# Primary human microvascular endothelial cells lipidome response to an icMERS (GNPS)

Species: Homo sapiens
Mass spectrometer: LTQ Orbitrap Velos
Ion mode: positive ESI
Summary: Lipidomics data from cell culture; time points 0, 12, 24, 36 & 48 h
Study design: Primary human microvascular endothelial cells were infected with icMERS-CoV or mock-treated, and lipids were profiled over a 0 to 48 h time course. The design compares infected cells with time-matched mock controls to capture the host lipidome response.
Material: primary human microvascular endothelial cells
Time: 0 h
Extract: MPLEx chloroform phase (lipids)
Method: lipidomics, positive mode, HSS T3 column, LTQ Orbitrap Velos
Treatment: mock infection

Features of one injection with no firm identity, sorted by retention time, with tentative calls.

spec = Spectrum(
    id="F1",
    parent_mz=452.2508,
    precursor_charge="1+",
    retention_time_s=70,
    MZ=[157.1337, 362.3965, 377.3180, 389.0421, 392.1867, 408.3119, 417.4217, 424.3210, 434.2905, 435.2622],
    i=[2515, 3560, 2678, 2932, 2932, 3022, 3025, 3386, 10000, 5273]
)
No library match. Formula: undetermined. Small ions: 157.1337 C8H17N2O+.

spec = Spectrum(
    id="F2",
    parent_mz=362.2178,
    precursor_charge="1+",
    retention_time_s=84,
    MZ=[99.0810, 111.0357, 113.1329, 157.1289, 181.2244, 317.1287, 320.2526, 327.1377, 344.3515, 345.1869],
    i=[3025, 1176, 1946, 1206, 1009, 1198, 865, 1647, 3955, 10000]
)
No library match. Formula: undetermined. Small ions: 113.1329 C8H17+, 99.0810 C6H11O+.

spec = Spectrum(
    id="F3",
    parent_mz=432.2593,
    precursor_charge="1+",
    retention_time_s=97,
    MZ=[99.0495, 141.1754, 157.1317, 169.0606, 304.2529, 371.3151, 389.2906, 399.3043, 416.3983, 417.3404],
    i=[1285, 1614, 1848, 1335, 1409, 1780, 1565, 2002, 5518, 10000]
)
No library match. Formula: undetermined. Small ions: 169.0606 C7H9N2O3+.

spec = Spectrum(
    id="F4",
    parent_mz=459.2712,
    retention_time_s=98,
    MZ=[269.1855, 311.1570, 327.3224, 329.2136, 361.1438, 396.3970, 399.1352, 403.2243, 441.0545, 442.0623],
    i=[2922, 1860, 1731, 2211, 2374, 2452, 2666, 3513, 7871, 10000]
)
Best ion formula, uncertain: C25H40NaO6+. Some main peaks are unassigned, so the spectrum may be mixed.

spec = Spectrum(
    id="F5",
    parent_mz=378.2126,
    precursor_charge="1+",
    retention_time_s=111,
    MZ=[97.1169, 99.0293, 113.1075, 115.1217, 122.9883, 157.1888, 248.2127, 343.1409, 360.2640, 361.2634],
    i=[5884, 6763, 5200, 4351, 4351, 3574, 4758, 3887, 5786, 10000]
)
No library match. Formula: undetermined. Small ions: 113.1075 C6H13N2+.

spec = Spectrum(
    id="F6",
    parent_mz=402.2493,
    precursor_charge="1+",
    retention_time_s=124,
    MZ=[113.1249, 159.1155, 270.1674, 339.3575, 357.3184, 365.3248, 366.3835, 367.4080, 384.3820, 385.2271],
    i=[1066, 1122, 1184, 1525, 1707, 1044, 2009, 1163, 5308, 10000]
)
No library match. Formula: undetermined.

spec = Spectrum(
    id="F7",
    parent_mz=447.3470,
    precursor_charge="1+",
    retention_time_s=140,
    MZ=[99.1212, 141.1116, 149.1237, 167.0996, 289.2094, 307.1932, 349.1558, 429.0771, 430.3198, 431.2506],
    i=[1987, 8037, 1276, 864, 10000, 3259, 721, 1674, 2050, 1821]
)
Best ion formula, uncertain: C28H47O4+. This scan alone may not settle the call. Some main peaks are unassigned, so the spectrum may be mixed.

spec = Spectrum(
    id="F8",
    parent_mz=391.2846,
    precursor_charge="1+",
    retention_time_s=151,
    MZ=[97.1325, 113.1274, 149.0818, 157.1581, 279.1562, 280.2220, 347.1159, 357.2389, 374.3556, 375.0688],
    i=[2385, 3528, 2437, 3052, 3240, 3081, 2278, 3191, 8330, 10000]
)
Best ion formula, uncertain: C24H39O4+. Some main peaks are unassigned, so the spectrum may be mixed.

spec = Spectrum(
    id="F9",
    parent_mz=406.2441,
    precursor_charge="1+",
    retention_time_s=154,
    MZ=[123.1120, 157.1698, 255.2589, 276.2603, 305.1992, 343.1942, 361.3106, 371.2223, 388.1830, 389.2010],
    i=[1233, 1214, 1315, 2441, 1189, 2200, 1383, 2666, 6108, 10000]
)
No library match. Formula: undetermined. Small ions: 157.1698 C9H21N2+.

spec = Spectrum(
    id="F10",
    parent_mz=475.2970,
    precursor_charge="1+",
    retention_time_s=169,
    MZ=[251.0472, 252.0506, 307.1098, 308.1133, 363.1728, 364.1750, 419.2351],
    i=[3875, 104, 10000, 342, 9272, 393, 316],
    ann=["C12H12O4P+", "", "C16H20O4P+", "", "C20H28O4P+", "", ""]
)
[M+H]+ of C28H43O4P; best candidate, uncertain: bis(2,4-ditert-butylphenyl) hydrogen phosphate, CC(C)(C)c1ccc(OP(=O)(O)Oc2ccc(C(C)(C)C)cc2C(C)(C)C)c(C(C)(C)C)c1. Likely class: Organic phosphoric acids and derivatives. Estimated probability 0.59.
Ranked candidates for C28H43O4P [M+H]+: bis(2,4-ditert-butylphenyl) hydrogen phosphate, CC(C)(C)c1ccc(OP(=O)(O)Oc2ccc(C(C)(C)C)cc2C(C)(C)C)c(C(C)(C)C)c1 (59%); none of these (41%)

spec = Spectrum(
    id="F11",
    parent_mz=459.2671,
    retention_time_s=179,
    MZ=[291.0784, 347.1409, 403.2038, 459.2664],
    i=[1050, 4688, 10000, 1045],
    ann=["C15H16O4P+", "C19H24O4P+", "C23H32O4P+", "precursor"]
)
Best ion formula, uncertain: C27H40O4P+. Estimated probability 0.54.

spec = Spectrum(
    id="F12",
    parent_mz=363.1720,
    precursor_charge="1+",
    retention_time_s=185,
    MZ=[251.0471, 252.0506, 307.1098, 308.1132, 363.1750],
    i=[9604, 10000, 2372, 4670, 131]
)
Ion C20H28O4P+, likely [M+H]+ of C20H27O4P; structure open. Some main peaks are unassigned, so the spectrum may be mixed.

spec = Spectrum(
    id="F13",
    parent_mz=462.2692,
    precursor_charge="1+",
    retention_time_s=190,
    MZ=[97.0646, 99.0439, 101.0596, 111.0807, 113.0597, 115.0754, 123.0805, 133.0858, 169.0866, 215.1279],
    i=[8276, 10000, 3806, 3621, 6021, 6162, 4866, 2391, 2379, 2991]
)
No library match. Tentative formulas, best first: C22H40NO9+, score 0.78; C26H40NO4S+, score 0.11. Top candidate: [M+NH4]+ of C22H36O9. If C22H40NO9+: assigned ions: 215.1279 C11H19O4+, 169.0866 C9H13O3+, 133.0858 C6H13O3+, 123.0805 C8H11O+, 115.0754 C6H11O2+, 113.0597 C6H9O2+, 111.0807 C7H11O+, 101.0596 C5H9O2+, 99.0439 C5H7O2+, 97.0646 C6H9O+.

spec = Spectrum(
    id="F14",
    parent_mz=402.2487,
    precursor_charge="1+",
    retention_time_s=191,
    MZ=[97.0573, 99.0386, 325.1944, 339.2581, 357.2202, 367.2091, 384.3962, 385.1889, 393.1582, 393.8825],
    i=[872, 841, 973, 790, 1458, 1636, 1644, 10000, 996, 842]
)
Best ion formula, uncertain: C20H36NO7+. This scan alone may not settle the call. Some main peaks are unassigned, so the spectrum may be mixed.

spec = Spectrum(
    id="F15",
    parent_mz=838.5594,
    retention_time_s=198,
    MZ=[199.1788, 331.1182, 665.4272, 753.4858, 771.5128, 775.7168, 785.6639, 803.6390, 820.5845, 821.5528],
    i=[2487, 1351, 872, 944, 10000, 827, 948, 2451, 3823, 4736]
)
Best ion formula, uncertain: C46H81NO10P+.

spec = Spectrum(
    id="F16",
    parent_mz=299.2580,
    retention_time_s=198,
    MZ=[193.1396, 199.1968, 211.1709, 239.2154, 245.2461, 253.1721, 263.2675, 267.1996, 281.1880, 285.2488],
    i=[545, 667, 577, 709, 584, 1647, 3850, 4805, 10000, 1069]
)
Best ion formula, uncertain: C18H35O3+. Some main peaks are unassigned, so the spectrum may be mixed.

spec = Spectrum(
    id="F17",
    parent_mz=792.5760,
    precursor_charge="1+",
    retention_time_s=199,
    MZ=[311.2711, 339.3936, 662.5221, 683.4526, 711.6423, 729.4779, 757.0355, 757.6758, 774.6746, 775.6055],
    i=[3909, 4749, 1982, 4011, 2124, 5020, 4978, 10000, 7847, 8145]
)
Best ion formula, uncertain: C42H83NO10P+. Some main peaks are unassigned, so the spectrum may be mixed.

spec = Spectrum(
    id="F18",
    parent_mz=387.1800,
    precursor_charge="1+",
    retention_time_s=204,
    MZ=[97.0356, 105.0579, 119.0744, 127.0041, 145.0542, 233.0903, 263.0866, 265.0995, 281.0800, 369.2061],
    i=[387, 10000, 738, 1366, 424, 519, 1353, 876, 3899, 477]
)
Best ion formula, uncertain: C22H27O6+. This scan alone may not settle the call. Some main peaks are unassigned, so the spectrum may be mixed.

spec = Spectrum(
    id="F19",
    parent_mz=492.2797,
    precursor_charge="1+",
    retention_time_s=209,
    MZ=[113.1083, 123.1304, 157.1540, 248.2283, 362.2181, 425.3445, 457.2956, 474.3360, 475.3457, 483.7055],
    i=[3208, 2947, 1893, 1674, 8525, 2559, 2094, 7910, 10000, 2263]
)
The ion is C23H42NO10+. This scan alone may not settle the call. Some main peaks are unassigned, so the spectrum may be mixed.

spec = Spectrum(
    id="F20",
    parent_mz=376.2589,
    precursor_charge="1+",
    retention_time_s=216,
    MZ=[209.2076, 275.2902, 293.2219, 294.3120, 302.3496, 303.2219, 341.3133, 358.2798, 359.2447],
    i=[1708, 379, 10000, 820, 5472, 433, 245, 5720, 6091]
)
Best ion formula, uncertain: C21H34N3O3+. Another ion of the same compound would help confirm this.

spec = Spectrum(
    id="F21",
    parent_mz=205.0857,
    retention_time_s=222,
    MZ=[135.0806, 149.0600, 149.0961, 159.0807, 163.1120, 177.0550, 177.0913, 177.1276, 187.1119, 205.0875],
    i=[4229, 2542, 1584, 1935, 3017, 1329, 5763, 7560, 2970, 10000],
    ann=["C9H11O+", "C9H9O2+", "C10H13O+", "C11H11O+", "", "C10H9O3+", "C11H13O2+", "", "", "precursor"]
)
Best ion formula, uncertain: C12H13O3+. Estimated probability 0.71.

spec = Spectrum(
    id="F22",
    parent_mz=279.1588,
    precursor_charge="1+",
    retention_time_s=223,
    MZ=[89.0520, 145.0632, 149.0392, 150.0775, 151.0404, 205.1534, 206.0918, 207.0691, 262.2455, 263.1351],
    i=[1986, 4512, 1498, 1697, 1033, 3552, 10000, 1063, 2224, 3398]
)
The ion is C16H23O4+. This scan alone may not settle the call. Some main peaks are unassigned, so the spectrum may be mixed.

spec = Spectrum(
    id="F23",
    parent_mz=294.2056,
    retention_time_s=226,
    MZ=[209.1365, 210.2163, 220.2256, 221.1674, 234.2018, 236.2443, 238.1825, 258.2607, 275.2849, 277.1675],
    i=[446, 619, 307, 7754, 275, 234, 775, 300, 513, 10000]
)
Best ion formula, uncertain: C17H28NO3+. This scan alone may not settle the call.

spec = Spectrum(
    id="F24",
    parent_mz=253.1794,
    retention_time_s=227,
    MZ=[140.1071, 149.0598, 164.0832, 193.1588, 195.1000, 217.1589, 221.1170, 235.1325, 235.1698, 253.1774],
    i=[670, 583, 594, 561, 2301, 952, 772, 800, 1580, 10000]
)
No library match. Formula: undetermined. Losses from the precursor: H2O to 235.1698, 2 H2O to 217.1589, C2H4O2 to 193.1588.

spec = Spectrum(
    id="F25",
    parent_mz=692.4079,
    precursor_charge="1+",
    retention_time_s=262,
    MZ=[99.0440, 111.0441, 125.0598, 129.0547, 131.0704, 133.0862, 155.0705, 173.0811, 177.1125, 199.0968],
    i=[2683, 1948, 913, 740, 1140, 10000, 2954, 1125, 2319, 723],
    ann=["C5H7O2+", "C6H7O2+", "C7H9O2+", "C6H9O3+", "C6H11O3+", "C6H13O3+", "C8H11O3+", "C8H13O4+", "C8H17O4+", "C10H15O4+"]
)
Best ion formula, uncertain: C30H62NO16+. Estimated probability 0.52.

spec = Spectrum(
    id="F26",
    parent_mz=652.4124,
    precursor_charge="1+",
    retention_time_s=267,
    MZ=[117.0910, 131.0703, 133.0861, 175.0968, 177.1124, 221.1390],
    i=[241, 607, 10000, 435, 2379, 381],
    ann=["", "C6H11O3+", "C6H13O3+", "C8H15O4+", "C8H17O4+", ""]
)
Likely HO-PEG14-OH, OCCOCCOCCOCCOCCOCCOCCOCCOCCOCCOCCOCCOCCOCCO or a close isomer (C28H58O15, [M+NH4]+). Likely class: Organooxygen compounds. Estimated probability 0.79.
Ranked candidates for C28H58O15 [M+NH4]+: HO-PEG14-OH, OCCOCCOCCOCCOCCOCCOCCOCCOCCOCCOCCOCCOCCOCCO (41%); none of these (59%)

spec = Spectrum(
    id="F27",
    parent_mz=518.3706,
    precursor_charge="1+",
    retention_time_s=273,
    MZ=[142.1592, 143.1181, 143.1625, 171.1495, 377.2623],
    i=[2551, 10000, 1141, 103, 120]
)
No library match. Tentative formulas, best first: C28H48N5O4+, score 0.09. Small ions: 143.1181 C7H15N2O+, 142.1592 C9H20N+.

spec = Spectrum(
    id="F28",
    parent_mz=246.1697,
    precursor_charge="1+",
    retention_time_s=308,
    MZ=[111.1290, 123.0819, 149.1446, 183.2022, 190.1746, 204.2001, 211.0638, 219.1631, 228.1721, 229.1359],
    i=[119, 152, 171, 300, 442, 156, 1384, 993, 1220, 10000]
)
Best ion formula, uncertain: C12H24NO4+. This scan alone may not settle the call. Some main peaks are unassigned, so the spectrum may be mixed.

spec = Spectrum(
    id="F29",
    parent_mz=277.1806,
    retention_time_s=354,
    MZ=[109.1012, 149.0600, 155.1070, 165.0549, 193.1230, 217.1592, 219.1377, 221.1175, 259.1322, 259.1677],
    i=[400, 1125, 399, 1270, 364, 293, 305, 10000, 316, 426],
    ann=["C8H13+", "C9H9O2+", "", "C9H9O3+", "", "", "", "C13H17O3+", "", ""]
)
Ion C17H25O3+, likely [M+H]+ of C17H24O3; structure open. Estimated probability 0.80.

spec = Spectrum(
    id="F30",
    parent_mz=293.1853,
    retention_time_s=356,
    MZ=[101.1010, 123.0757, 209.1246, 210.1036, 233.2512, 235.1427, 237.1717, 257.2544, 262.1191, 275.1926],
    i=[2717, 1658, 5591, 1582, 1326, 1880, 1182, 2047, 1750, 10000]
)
Best ion formula, uncertain: C16H25N2O3+. This scan alone may not settle the call. Some main peaks are unassigned, so the spectrum may be mixed.

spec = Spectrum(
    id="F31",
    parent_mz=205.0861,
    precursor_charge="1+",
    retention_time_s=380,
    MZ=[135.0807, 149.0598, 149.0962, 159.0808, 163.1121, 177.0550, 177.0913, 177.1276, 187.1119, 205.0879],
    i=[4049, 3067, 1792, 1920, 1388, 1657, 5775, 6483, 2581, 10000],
    ann=["C9H11O+", "C9H9O2+", "C10H13O+", "C11H11O+", "", "C10H9O3+", "C11H13O2+", "", "", "precursor"]
)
Best ion formula, uncertain: C12H13O3+. Estimated probability 0.71.

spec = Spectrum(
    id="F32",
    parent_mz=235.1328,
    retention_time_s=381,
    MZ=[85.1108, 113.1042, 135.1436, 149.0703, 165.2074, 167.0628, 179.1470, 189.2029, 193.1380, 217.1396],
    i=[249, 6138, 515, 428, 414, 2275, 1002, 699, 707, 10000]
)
The ion is C14H19O3+. This scan alone may not settle the call. Some main peaks are unassigned, so the spectrum may be mixed.

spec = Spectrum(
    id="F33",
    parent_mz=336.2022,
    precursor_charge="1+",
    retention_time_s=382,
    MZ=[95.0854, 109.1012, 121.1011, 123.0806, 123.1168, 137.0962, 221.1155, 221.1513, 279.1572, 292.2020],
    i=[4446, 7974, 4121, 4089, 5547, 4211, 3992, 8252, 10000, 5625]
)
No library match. Formula: undetermined. Small ions: 123.1168 C9H15+, 123.0806 C8H11O+, 121.1011 C9H13+, 109.1012 C8H13+, 95.0854 C7H11+.

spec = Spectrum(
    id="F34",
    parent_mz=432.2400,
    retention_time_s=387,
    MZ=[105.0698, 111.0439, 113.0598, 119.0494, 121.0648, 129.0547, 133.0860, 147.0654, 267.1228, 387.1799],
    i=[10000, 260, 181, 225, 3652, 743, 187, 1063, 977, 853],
    ann=["C8H9+", "", "", "", "C8H9O+", "C6H9O3+", "", "C6H11O4+", "C14H19O5+", "C22H27O6+"]
)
Best ion formula, uncertain: C24H34NO6+. Estimated probability 0.85.
